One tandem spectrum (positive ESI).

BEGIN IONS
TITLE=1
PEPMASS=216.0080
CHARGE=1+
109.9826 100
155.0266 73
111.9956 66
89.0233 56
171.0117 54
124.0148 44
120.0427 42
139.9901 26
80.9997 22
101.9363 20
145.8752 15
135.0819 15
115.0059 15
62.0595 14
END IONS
Fragments with one fitting formula: 89.0233 C3H5O3+. Eluted at 423 s.

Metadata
Species: Homo sapiens
Mass spectrometer: 6540 Q-TOF LC/MS
Run details: material: MAIT cells (CD161+ TCR Va7.2+), intracellular extract; time: 16 h; treatment: IL-12/IL-18 plus anti-CD3/CD28
Study: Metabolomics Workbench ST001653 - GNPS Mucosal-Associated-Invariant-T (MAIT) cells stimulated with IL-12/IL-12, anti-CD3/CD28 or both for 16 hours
